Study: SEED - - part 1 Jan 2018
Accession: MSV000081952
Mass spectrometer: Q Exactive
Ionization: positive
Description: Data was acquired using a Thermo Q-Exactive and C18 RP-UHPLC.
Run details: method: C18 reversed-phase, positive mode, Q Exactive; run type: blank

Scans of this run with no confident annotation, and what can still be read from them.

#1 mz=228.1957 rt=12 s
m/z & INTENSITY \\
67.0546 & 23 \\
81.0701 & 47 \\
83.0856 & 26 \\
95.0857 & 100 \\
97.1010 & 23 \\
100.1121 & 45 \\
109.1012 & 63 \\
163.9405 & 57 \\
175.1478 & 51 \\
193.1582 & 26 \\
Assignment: Ion C13H26NO2+, likely [M+H]+ of C13H25NO2; structure open. (p = 0.83).
Peak assignments: 67.0546 C5H7+ (loss of C8H19NO2); 81.0701 C6H9+ (loss of C7H17NO2); 83.0856 C6H11+ (loss of C7H15NO2); 95.0857 C7H11+ (loss of C6H15NO2); 97.1010 C7H13+ (loss of C6H13NO2); 100.1121 C6H14N+ (loss of C7H12O2); 109.1012 C8H13+ (loss of C5H13NO2); 175.1478 C13H19+ (loss of 2 H2O + NH3); 193.1582 C13H21O+ (loss of H2O + NH3)

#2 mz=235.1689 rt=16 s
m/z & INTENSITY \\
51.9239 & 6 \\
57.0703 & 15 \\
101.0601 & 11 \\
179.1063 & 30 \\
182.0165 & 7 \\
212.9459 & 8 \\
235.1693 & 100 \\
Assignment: Tentatively 3,5-Ditert-butyl-4-hydroxybenzaldehyde, CC(C)(C)c1cc(C=O)cc(C(C)(C)C)c1O (C15H22O2, [M+H]+). (p = 0.69).
Ranked candidates for C15H22O2 [M+H]+: 3,5-Ditert-butyl-4-hydroxybenzaldehyde, CC(C)(C)c1cc(C=O)cc(C(C)(C)C)c1O: 0.69; 3,5-Di-tert-butylsalicylaldehyde, CC(C)(C)c1cc(C=O)c(O)c(C(C)(C)C)c1: 0.07; not listed: 0.24
Peak assignments: 57.0703 C4H9+ (loss of C11H14O2); 101.0601 C5H9O2+ (loss of C10H14); 179.1063 C11H15O2+ (loss of C4H8); 235.1693 C15H23O2+ precursor

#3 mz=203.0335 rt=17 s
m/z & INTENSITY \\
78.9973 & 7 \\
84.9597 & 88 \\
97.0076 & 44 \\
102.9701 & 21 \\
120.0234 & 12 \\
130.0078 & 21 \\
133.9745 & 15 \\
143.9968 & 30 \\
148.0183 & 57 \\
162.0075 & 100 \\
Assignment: Reads as calcium adduct ion (CaC5H11N2O4+). (p = 0.69)

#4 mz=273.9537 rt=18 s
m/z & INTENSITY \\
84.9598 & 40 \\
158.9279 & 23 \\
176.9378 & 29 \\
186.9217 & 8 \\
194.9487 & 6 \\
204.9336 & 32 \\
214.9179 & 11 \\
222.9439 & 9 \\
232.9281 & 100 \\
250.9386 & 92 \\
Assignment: Likely inorganic or metal-containing ion. (p = 0.80)

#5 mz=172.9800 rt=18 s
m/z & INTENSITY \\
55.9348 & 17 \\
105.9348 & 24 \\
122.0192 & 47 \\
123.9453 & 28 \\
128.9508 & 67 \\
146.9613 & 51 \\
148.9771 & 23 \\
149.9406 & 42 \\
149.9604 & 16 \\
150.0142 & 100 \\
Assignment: Likely inorganic or metal-containing ion. (p = 0.80)

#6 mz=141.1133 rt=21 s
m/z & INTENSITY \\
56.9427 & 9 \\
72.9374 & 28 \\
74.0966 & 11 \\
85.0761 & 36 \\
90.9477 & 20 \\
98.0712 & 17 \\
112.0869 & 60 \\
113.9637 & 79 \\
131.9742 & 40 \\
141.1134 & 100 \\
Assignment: Composition C6H13N4+; not identified further.

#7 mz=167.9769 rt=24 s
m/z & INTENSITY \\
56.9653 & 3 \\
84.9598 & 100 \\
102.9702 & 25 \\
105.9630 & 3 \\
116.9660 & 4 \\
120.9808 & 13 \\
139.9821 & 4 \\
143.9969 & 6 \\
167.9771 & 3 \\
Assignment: Likely inorganic or metal-containing ion. (p = 0.80)

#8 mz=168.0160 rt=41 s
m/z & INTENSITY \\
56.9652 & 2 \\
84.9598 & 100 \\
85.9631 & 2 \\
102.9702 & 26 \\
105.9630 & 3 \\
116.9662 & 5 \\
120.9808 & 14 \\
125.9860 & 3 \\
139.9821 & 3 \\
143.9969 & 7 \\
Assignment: Likely inorganic or metal-containing ion. (p = 0.80)

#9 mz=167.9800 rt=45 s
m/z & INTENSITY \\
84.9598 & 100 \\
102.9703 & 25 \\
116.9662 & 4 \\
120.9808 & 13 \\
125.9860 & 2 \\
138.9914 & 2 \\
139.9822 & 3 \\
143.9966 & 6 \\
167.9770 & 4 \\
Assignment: Likely inorganic or metal-containing ion. (p = 0.80)

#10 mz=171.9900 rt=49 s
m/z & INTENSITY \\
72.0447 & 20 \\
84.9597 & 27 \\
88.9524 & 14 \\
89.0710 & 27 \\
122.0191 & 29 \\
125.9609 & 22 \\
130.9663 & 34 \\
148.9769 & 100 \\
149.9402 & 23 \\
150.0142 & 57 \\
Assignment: Reads as iron adduct ion (FeC2H9N2O2Na+). (p = 0.91)

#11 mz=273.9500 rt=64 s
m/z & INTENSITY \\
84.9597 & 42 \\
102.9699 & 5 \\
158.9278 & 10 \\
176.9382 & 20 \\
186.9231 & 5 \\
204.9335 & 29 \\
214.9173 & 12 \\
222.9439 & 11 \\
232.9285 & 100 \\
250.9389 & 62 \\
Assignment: Likely inorganic or metal-containing ion. (p = 0.80)

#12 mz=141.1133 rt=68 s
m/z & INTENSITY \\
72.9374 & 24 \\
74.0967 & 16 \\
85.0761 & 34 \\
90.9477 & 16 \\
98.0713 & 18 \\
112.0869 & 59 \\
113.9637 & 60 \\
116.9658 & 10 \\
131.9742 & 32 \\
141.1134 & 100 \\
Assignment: Composition C6H13N4+; not identified further.

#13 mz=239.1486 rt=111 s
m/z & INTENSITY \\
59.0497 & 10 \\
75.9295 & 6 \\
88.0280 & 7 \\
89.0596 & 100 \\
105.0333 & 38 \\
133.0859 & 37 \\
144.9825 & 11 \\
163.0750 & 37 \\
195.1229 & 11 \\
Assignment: Tentatively pentaethylene glycol, OCCOCCOCCOCCOCCO (C10H22O6, [M+H]+). (p = 0.52).
Ranked candidates for C10H22O6 [M+H]+: pentaethylene glycol, OCCOCCOCCOCCOCCO: 0.52; not listed: 0.48
Peak assignments: 59.0497 C3H7O+ (loss of C7H16O5); 89.0596 C4H9O2+ (loss of C6H14O4); 105.0333 C7H5O+ (loss of C3H18O5); 133.0859 C6H13O3+ (loss of C4H10O3); 195.1229 C8H19O5+ (loss of C2H4O)

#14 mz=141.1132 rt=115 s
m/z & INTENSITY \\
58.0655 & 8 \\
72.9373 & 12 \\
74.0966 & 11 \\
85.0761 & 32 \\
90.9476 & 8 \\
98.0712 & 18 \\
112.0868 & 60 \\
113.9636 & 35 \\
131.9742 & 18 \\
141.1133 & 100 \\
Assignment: [M+H]+ of C6H12N4; a weak lead is 1,3,5,7-tetrazatricyclo[5.1.1.13,5]decane, C1N2CN1CN1CN(C1)C2 or something close to it. (p = 0.51).
Ranked candidates for C6H12N4 [M+H]+: Methenamine, C1N2CN3CN1CN(C2)C3: 0.30; 1,3,5,7-tetrazatricyclo[5.1.1.13,5]decane, C1N2CN1CN1CN(C1)C2: 0.08; not listed: 0.62
Peak assignments: 58.0655 C3H8N+ (loss of C3H5N3); 74.0966 C4H12N+ (loss of C2HN3); 85.0761 C4H9N2+ (loss of C2H4N2); 98.0712 C4H8N3+ (loss of C2H5N); 112.0868 C5H10N3+ (loss of CH3N); 141.1133 C6H13N4+ precursor

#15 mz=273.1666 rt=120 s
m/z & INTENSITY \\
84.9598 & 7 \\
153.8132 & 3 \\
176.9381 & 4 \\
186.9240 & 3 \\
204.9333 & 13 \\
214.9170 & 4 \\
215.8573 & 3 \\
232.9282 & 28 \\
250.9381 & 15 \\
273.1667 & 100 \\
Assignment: Likely inorganic or metal-containing ion. (p = 0.80)
